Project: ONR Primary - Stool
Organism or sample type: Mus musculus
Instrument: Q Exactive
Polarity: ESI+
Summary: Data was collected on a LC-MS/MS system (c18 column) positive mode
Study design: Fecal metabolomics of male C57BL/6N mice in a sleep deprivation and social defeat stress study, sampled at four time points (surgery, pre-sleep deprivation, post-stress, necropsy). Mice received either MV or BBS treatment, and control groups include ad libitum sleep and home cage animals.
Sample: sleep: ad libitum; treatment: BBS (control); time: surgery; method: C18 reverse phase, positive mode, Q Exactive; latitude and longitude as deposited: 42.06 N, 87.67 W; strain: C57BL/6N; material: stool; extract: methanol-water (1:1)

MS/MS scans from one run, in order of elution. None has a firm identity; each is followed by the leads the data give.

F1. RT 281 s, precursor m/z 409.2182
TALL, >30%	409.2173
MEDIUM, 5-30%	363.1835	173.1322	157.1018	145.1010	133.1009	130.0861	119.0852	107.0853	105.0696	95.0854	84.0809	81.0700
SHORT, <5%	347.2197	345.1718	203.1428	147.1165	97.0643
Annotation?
Low-mass fragments fit 173.1322 C13H17+, 157.1018 C12H13+, 147.1165 C11H15+, 145.1010 C11H13+, 133.1009 C10H13+, 130.0861 C6H12NO2+, 119.0852 C9H11+, 107.0853 C8H11+, 105.0696 C8H9+, 95.0854 C7H11+, 84.0809 C5H10N+, 81.0700 C6H9+. Formula candidates: C17H33N2O9+ (score 0.14, explains 83%). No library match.

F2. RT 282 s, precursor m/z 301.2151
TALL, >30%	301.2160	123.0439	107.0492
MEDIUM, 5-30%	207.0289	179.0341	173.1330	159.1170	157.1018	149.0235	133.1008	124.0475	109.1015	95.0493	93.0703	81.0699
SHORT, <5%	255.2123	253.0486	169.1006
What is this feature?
Ion C20H29O2+, likely [M+H]+ of C20H28O2; structure open.
Fragment ions: 301.2160 C20H29O2+ precursor; 173.1330 C13H17+ (C7H12O2 lost); 169.1006 C13H13+ (C7H16O2 lost); 159.1170 C12H15+ (C8H14O2 lost); 157.1018 C12H13+ (C8H16O2 lost); 133.1008 C10H13+ (C10H16O2 lost); 123.0439 C7H7O2+ (C13H22 lost); 109.1015 C8H13+ (C12H16O2 lost); 107.0492 C7H7O+ (C13H22O lost); 95.0493 C6H7O+; 93.0703 C7H9+; 81.0699 C6H9+

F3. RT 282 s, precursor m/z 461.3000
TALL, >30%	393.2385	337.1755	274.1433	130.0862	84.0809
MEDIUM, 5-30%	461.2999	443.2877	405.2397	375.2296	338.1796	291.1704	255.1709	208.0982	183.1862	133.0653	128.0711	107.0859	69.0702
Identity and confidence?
Ion C26H41N2O5+, likely [M+H]+ of C26H40N2O5; structure open.
Fragment ions: 461.2999 C26H41N2O5+ precursor; 405.2397 C22H33N2O5+ (C4H8 lost); 393.2385 C21H33N2O5+ (C5H8 lost); 337.1755 C17H25N2O5+ (C9H16 lost); 291.1704 C16H23N2O3+ (C10H18O2 lost); 274.1433 C16H20NO3+ (C10H21NO2 lost); 255.1709 C13H23N2O3+; 183.1862 C11H23N2+; 133.0653 C9H9O+; 130.0862 C6H12NO2+; 128.0711 C6H10NO2+; 107.0859 C8H11+; 84.0809 C5H10N+; 69.0702 C5H9+

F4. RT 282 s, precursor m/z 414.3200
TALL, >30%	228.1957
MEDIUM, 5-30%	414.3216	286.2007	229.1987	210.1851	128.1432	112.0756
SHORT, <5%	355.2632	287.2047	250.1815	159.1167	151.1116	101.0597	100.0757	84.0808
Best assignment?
Tentative composition C23H44NO5+. A better scan would help confirm this.
Fragment ions: 414.3216 C23H44NO5+ precursor; 286.2007 C15H28NO4+ (C8H16O lost); 228.1957 C13H26NO2+ (C10H18O3 lost); 210.1851 C13H24NO+; 128.1432 C8H18N+; 112.0756 C6H10NO+; 101.0597 C5H9O2+; 100.0757 C5H10NO+; 84.0808 C5H10N+

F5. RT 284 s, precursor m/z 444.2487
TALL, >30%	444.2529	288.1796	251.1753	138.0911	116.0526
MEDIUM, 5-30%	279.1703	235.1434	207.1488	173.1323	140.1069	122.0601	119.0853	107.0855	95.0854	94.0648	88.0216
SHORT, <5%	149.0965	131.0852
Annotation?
Low-mass fragments fit 173.1323 C13H17+, 140.1069 C8H14NO+, 138.0911 C8H12NO+, 122.0601 C7H8NO+, 119.0853 C9H11+, 107.0855 C8H11+, 95.0854 C7H11+, 94.0648 C6H8N+. Formula candidates: C24H34N3O5+ (score 0.37, explains 85%). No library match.

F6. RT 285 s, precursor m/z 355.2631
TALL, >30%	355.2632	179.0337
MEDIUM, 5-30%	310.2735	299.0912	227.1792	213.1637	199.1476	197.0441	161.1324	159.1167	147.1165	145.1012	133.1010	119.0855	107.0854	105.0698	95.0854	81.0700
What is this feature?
The ion is C24H35O2+. Likely class: Steroids and steroid derivatives. May be an in-source fragment.
Fragment ions: 355.2632 C24H35O2+ precursor; 227.1792 C17H23+ (C7H12O2 lost); 213.1637 C16H21+ (C8H14O2 lost); 199.1476 C15H19+ (C9H16O2 lost); 161.1324 C12H17+ (C12H18O2 lost); 159.1167 C12H15+ (C12H20O2 lost); 147.1165 C11H15+; 145.1012 C11H13+; 133.1010 C10H13+; 119.0855 C9H11+; 107.0854 C8H11+; 105.0698 C8H9+; 95.0854 C7H11+; 81.0700 C6H9+

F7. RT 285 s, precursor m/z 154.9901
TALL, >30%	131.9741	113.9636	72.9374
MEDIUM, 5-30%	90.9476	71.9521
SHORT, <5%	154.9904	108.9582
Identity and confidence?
Likely inorganic or metal-containing ion.

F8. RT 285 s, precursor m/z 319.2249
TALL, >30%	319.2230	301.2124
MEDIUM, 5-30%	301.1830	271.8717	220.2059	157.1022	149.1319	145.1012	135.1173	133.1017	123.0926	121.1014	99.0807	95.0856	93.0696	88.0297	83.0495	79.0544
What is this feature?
Ion C18H32NaO3+, likely [M+Na]+ of C18H32O3; structure open. A better scan would help confirm this.
Fragment ions: 319.2230 C18H32NaO3+ precursor; 301.2124 C18H30NaO2+ (H2O lost); 149.1319 C11H17+ (C7H15NaO3 lost); 145.1012 C11H13+ (C7H19NaO3 lost); 135.1173 C10H15+ (C8H17NaO3 lost); 133.1017 C10H13+ (C8H19NaO3 lost); 121.1014 C9H13+ (C9H19NaO3 lost); 99.0807 C6H11O+; 95.0856 C7H11+; 93.0696 C7H9+; 88.0297 C7H4+•; 83.0495 C5H7O+; 79.0544 C6H7+

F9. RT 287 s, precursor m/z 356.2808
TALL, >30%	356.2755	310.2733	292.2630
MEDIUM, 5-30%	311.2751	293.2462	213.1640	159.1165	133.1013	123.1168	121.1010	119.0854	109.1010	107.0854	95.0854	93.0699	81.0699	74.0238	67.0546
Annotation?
Ion C20H38NO4+, likely [M+H]+ of C20H37NO4; structure open. A better scan would help confirm this.
Fragment ions: 356.2755 C20H38NO4+ precursor; 310.2733 C19H36NO2+ (CH2O2 lost); 293.2462 C19H33O2+ (CH5NO2 lost); 292.2630 C19H34NO+ (CH2O2 + H2O lost); 159.1165 C12H15+ (C8H23NO4 lost); 133.1013 C10H13+; 123.1168 C9H15+; 121.1010 C9H13+; 119.0854 C9H11+; 109.1010 C8H13+; 107.0854 C8H11+; 95.0854 C7H11+; 93.0699 C7H9+; 81.0699 C6H9+; 74.0238 C2H4NO2+; 67.0546 C5H7+
Possible structures for C20H37NO4 [M+H]+ (probability): 18-(carboxymethylamino)octadec-9-enoic acid, O=C(O)CCCCCCCC=CCCCCCCCCNCC(=O)O (6%); NC(CCCCCCCCC=CCCCCCCCC(=O)O)C(=O)O (in silico) (5%); not listed (89%)

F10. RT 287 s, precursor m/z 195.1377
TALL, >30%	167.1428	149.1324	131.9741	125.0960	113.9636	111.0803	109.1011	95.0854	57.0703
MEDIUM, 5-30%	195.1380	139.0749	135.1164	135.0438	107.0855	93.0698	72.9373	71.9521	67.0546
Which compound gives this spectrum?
Ion C12H19O2+, likely [M+H]+ of C12H18O2; structure open.
Fragment ions: 195.1380 C12H19O2+ precursor; 167.1428 C11H19O+ (CO lost); 149.1324 C11H17+ (CH2O2 lost); 139.0749 C8H11O2+ (C4H8 lost); 135.1164 C10H15+ (C2H4O2 lost); 125.0960 C8H13O+ (C4H6O lost); 111.0803 C7H11O+ (C5H8O lost); 109.1011 C8H13+ (C4H6O2 lost); 107.0855 C8H11+ (C4H8O2 lost); 95.0854 C7H11+ (C5H8O2 lost); 93.0698 C7H9+ (C5H10O2 lost); 67.0546 C5H7+ (C7H12O2 lost); 57.0703 C4H9+ (C8H10O2 lost)

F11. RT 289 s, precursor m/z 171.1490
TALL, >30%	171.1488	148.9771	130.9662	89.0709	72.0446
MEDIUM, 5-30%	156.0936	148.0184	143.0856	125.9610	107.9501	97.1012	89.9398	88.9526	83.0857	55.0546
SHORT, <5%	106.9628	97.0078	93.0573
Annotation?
Tentatively 3-Cyclohexyl-1,1-dimethylurea, CN(C)C(=O)NC1CCCCC1 (C9H18N2O, [M+H]+).
Fragment ions: 171.1488 C9H19N2O+ precursor; 97.1012 C7H13+ (C2H6N2O lost); 89.0709 C3H9N2O+ (C6H10 lost); 83.0857 C6H11+ (C3H8N2O lost); 72.0446 C3H6NO+ (C6H13N lost); 55.0546 C4H7+ (C5H12N2O lost)
Possible structures for C9H18N2O [M+H]+ (probability): 3-Cyclohexyl-1,1-dimethylurea, CN(C)C(=O)NC1CCCCC1 (59%); not listed (41%)

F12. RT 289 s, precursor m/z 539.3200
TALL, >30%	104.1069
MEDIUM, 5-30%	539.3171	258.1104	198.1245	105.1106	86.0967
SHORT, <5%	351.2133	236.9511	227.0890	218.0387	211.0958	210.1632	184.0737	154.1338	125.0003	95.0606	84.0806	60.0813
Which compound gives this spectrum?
Low-mass fragments fit 104.1069 C5H14NO+, 86.0967 C5H12N+. No confident formula. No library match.

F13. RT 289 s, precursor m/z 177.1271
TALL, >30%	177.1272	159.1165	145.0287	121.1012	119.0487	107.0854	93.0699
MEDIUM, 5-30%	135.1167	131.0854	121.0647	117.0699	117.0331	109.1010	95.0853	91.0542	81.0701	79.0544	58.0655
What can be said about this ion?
The ion is C12H17O+. A better scan would help confirm this.
Fragment ions: 177.1272 C12H17O+ precursor; 159.1165 C12H15+ (H2O lost); 135.1167 C10H15+ (C2H2O lost); 131.0854 C10H11+ (C2H6O lost); 121.1012 C9H13+ (C3H4O lost); 121.0647 C8H9O+ (C4H8 lost); 119.0487 C8H7O+ (C4H10 lost); 117.0699 C9H9+ (C3H8O lost); 109.1010 C8H13+ (C4H4O lost); 107.0854 C8H11+ (C4H6O lost); 95.0853 C7H11+ (C5H6O lost); 93.0699 C7H9+ (C5H8O lost); 91.0542 C7H7+ (C5H10O lost); 81.0701 C6H9+ (C6H8O lost); 79.0544 C6H7+ (C6H10O lost)

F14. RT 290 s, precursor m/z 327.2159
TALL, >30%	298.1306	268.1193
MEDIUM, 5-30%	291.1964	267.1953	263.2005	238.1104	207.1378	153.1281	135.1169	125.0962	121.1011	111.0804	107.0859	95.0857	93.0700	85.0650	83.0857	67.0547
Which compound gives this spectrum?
The ion is C18H31O5+. A better scan would help confirm this. Much of the strong signal is not assigned to this ion.

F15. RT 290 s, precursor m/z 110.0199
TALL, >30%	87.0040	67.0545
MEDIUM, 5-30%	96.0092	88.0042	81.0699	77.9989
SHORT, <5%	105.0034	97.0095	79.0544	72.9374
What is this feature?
No confident formula. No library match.

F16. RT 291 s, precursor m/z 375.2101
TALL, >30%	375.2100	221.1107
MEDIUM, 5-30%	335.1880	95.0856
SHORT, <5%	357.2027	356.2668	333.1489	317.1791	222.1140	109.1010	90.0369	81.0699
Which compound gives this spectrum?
Low-mass fragments fit 95.0856 C7H11+. Formula candidates: C21H31N2O2S+ (score 0.30, explains 59%). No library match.

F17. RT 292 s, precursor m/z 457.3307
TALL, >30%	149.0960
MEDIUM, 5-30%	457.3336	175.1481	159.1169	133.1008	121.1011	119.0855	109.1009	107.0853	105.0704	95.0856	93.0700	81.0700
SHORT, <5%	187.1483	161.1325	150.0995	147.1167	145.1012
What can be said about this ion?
The ion is C29H45O4+. A better scan would help confirm this.
Fragment ions: 457.3336 C29H45O4+ precursor; 187.1483 C14H19+; 175.1481 C13H19+; 161.1325 C12H17+; 159.1169 C12H15+; 149.0960 C10H13O+; 147.1167 C11H15+; 145.1012 C11H13+; 133.1008 C10H13+; 121.1011 C9H13+; 119.0855 C9H11+; 109.1009 C8H13+; 107.0853 C8H11+; 105.0704 C8H9+; 95.0856 C7H11+; 93.0700 C7H9+; 81.0700 C6H9+

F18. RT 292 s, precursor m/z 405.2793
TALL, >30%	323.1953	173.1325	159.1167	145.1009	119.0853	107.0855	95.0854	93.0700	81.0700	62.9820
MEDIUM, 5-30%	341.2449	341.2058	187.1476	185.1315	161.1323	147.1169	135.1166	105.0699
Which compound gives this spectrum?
Tentative composition C28H37O2+. This ion alone may not settle the call.
Fragment ions: 187.1476 C14H19+; 185.1315 C14H17+; 173.1325 C13H17+; 161.1323 C12H17+; 159.1167 C12H15+; 147.1169 C11H15+; 145.1009 C11H13+; 135.1166 C10H15+; 119.0853 C9H11+; 107.0855 C8H11+; 105.0699 C8H9+; 95.0854 C7H11+; 93.0700 C7H9+; 81.0700 C6H9+

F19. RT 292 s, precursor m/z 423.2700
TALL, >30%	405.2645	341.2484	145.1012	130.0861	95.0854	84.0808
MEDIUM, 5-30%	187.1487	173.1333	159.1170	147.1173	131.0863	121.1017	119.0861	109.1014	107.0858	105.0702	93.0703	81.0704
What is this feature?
Low-mass fragments fit 159.1170 C12H15+, 147.1173 C11H15+, 145.1012 C11H13+, 130.0861 C6H12NO2+, 121.1017 C9H13+, 119.0861 C9H11+, 109.1014 C8H13+, 107.0858 C8H11+, 105.0702 C8H9+, 95.0854 C7H11+, 93.0703 C7H9+, 84.0808 C5H10N+, 81.0704 C6H9+. No confident formula. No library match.

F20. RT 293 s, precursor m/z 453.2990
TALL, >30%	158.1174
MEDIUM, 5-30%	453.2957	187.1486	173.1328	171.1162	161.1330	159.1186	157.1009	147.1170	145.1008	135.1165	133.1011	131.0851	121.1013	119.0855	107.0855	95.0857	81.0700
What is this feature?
The ion is C29H41O4+.
Fragment ions: 453.2957 C29H41O4+ precursor; 187.1486 C14H19+; 173.1328 C13H17+; 171.1162 C13H15+; 161.1330 C12H17+; 157.1009 C12H13+; 147.1170 C11H15+; 145.1008 C11H13+; 135.1165 C10H15+; 133.1011 C10H13+; 131.0851 C10H11+; 121.1013 C9H13+; 119.0855 C9H11+; 107.0855 C8H11+; 95.0857 C7H11+; 81.0700 C6H9+

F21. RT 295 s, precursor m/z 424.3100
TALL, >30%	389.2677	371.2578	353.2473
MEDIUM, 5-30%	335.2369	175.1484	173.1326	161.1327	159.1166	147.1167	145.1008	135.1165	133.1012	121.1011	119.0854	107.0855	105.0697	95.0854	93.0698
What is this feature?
Low-mass fragments fit 173.1326 C13H17+, 161.1327 C12H17+, 159.1166 C12H15+, 147.1167 C11H15+, 145.1008 C11H13+, 135.1165 C10H15+, 133.1012 C10H13+, 121.1011 C9H13+, 119.0854 C9H11+, 107.0855 C8H11+, 105.0697 C8H9+, 95.0854 C7H11+, 93.0698 C7H9+. No confident formula. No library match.

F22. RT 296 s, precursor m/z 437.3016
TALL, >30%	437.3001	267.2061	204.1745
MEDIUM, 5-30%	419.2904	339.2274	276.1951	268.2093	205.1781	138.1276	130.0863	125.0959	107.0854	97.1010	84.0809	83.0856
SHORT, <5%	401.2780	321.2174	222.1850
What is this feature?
Tentative composition C24H41N2O5+.
Fragment ions: 437.3001 C24H41N2O5+ precursor; 419.2904 C24H39N2O4+ (H2O lost); 401.2780 C24H37N2O3+ (2 H2O lost); 339.2274 C18H31N2O4+ (C6H10O lost); 321.2174 C18H29N2O3+ (C6H12O2 lost); 276.1951 C17H26NO2+ (C7H15NO3 lost); 267.2061 C15H27N2O2+ (C9H14O3 lost); 222.1850 C14H24NO+; 204.1745 C14H22N+; 138.1276 C9H16N+; 130.0863 C6H12NO2+; 125.0959 C8H13O+; 107.0854 C8H11+; 97.1010 C7H13+; 84.0809 C5H10N+; 83.0856 C6H11+

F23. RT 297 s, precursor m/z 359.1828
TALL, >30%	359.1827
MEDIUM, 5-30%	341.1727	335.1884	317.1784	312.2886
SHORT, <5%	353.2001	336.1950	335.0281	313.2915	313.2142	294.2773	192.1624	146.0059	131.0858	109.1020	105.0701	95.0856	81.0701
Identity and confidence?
Tentative composition C19H28NaO5+. A better scan would help confirm this.

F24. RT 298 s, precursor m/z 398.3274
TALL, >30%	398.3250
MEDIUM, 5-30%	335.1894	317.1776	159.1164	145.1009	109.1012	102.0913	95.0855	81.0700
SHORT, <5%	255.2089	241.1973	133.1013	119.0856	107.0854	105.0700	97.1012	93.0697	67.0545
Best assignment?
Tentative composition C23H44NO4+.
Fragment ions: 398.3250 C23H44NO4+ precursor; 159.1164 C12H15+; 145.1009 C11H13+; 133.1013 C10H13+; 119.0856 C9H11+; 109.1012 C8H13+; 107.0854 C8H11+; 105.0700 C8H9+; 102.0913 C5H12NO+; 97.1012 C7H13+; 95.0855 C7H11+; 93.0697 C7H9+; 81.0700 C6H9+; 67.0545 C5H7+

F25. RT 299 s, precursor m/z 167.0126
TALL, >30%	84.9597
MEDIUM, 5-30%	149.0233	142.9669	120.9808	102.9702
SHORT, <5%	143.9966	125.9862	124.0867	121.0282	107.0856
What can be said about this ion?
Likely inorganic or metal-containing ion. A better scan would help confirm this.
